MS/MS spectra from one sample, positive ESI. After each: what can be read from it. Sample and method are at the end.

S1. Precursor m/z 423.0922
113.0359 9
149.0577 13 C7H10NaO2+
185.0417 10 C6H10NaO5+
193.0334 11 C6H9O7+
207.0630 9
271.0461 16 C11H11O8+
302.0400 8
337.1040 12
369.0288 4
379.1023 20
392.0789 9
423.0881 100 C17H20NaO11+ (precursor)
Result: Tentative composition C17H20NaO11+. A better scan would help confirm this. RT 2.5 min.

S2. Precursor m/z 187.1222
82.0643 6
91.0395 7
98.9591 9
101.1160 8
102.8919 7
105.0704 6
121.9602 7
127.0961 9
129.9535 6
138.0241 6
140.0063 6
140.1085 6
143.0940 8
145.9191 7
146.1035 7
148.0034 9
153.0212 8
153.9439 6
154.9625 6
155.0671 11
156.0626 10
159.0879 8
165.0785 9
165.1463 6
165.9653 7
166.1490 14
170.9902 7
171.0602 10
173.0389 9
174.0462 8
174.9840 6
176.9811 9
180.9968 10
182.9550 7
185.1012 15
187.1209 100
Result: Tentative composition C10H16N2Na+. This ion alone may not settle the call. RT 4.5 min.

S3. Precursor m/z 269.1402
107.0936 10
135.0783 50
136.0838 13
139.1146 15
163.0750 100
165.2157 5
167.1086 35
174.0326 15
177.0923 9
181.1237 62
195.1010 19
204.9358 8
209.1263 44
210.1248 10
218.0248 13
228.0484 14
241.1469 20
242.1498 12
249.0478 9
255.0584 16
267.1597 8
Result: Composition C14H21O5+; not identified further. A better scan would help confirm this. Much of the strong signal is not assigned to this ion. RT 5.7 min.

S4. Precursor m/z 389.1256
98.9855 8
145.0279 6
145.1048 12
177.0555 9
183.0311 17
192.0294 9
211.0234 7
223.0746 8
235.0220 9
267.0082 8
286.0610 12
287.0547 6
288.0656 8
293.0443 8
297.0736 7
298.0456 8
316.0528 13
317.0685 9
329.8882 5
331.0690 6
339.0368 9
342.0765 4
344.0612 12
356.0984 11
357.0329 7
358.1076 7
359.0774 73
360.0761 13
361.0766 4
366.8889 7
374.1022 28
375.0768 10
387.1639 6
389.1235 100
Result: Composition C20H21O8+; not identified further. A better scan would help confirm this. RT 4.6 min.

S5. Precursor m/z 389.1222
151.0077 2
163.0052 2
167.0347 3 C8H7O4+
170.0128 4
181.0880 2
188.9529 2
197.0124 6
242.0593 2
257.0775 2
274.0821 2
275.2013 2
278.8932 2
287.2935 2
291.0679 2
298.0598 2
310.0681 4
336.8759 2
341.0671 6 C18H13O7+ (C2H8O lost)
342.9850 2
347.1772 3
348.1741 2
356.0945 2
357.1957 2
358.0150 3
359.0764 27 C18H15O8+ (C2H6 lost)
360.0813 5
365.2420 2
368.8705 2
370.7862 2
373.0945 2
375.0987 2
376.0001 2
378.8956 2
383.1691 2
387.1171 3
389.1253 100 C20H21O8+ (precursor)
Result: Likely formula C20H20O8 ([M+H]+, ion C20H21O8+). Likely class: Flavonoids. RT 6.0 min.
Possible structures for C20H20O8 [M+H]+ (probability): UNII-8YB4C23QVN, COc1ccc(-c2cc(=O)c3c(OC)c(OC)c(O)c(OC)c3o2)cc1OC, p=15%; 5-Demethylnobiletin, COc1ccc(-c2cc(=O)c3c(O)c(OC)c(OC)c(OC)c3o2)cc1OC, p=8%; COc1ccc(-c2cc(=O)c3c(OC)c(OC)c(OC)c(O)c3o2)cc1OC, p=4%; none of these, p=73%

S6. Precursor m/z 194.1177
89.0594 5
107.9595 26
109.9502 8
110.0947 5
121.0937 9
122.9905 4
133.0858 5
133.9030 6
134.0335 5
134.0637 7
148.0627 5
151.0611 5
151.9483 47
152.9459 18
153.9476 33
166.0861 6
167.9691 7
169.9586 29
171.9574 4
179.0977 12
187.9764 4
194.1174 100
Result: Tentative composition C11H16NO2+. Much of the strong signal is not assigned to this ion. RT 5.6 min.

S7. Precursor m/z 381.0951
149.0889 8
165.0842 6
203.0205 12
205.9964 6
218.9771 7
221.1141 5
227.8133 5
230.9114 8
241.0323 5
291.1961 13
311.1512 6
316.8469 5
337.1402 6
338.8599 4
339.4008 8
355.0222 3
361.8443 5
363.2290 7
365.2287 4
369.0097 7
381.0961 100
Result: Tentative composition C19H18NaO7+. A better scan would help confirm this. RT 5.6 min.

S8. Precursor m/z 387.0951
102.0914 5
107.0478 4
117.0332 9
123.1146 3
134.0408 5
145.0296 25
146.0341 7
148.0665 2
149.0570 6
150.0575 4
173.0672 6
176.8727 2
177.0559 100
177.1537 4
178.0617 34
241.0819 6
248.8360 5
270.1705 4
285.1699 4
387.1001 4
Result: Tentative composition C16H19O11+. This ion alone may not settle the call. RT 1.5 min.

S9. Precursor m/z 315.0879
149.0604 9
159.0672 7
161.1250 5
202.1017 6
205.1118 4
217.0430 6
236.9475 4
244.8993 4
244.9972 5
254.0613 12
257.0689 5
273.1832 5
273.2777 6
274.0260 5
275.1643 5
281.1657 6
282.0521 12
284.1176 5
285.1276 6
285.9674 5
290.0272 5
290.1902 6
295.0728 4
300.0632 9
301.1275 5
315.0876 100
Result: Composition C17H15O6+; not identified further. A better scan would help confirm this. RT 4.8 min.

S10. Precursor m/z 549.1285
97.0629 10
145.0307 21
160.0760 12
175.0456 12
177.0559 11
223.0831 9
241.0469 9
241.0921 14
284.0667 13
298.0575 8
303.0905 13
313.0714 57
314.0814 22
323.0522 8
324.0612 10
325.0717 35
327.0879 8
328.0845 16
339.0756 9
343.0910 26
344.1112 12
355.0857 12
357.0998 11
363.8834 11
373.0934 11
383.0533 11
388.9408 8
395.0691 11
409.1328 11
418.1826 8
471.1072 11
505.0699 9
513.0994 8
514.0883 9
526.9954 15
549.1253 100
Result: Composition C25H25O14+; not identified further. A better scan would help confirm this. RT 2.7 min.

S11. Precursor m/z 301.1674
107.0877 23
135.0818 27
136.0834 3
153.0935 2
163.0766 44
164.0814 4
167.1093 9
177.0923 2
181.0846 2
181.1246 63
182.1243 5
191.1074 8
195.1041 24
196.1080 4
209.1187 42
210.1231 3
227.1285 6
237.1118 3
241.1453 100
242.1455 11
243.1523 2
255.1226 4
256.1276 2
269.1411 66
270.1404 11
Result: Mass differences fit CH4O to 269.1411, C2H4O2 to 241.1453. RT 5.7 min.

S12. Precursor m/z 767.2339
76.0378 7
231.1807 5
242.1059 6
308.0025 6
335.0540 5
350.0650 9
365.1028 90
366.1186 11
367.1280 5 C23H20NaO3+
371.2625 4
373.0800 10 C24H14NaO3+
373.9714 3
395.0773 34
410.0952 8
411.1020 8
412.3206 8
424.9595 6
425.1232 100
426.1010 6
426.1402 11
427.0884 4 C18H19O12+
433.3114 6
478.5343 7
480.1728 5
498.8986 5
556.7674 9
604.5329 6
611.1599 5
667.6202 3
668.8683 4
697.1552 6 C35H30NaO14+ (C5H10 lost)
719.7469 9
723.0865 7
743.1741 4
Result: Tentative composition C40H40NaO14+. A better scan would help confirm this. RT 5.3 min.

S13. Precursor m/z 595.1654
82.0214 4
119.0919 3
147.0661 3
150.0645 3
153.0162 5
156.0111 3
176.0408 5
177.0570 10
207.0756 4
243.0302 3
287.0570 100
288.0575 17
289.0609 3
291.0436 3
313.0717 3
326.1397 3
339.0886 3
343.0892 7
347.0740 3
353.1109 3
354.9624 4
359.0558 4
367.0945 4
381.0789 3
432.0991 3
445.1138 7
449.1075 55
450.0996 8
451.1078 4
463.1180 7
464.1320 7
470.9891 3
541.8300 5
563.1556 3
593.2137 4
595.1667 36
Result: Composition C27H31O15+; not identified further. A better scan would help confirm this. RT 2.3 min.

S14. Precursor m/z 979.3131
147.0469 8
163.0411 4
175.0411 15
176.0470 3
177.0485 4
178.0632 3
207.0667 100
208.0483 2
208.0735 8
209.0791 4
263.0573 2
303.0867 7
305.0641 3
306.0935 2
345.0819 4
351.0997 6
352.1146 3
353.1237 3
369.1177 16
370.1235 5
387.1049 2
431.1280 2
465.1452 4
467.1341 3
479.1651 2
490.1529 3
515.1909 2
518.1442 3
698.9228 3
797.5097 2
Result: Likely formula C45H54O24 ([M+H]+, ion C45H55O24+). RT 3.0 min.

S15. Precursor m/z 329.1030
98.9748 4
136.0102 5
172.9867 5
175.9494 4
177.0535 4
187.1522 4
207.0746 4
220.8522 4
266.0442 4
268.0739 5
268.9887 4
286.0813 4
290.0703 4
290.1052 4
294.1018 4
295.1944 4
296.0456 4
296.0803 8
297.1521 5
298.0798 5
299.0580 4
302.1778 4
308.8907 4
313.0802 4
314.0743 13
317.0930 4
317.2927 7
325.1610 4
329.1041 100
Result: Composition C18H17O6+; not identified further. A better scan would help confirm this. RT 6.1 min.

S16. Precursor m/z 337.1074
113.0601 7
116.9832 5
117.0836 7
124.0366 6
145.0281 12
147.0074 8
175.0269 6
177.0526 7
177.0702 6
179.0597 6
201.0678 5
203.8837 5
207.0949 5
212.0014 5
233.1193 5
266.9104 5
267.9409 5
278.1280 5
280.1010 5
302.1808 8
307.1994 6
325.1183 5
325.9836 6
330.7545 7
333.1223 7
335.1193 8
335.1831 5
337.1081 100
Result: Tentative composition C20H17O5+. RT 3.1 min.

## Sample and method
Species: Citrus sinensis
Instrument: maXis 4G
Sample: strain: Valencia orange; material: leaf; extract: ethanol
Project: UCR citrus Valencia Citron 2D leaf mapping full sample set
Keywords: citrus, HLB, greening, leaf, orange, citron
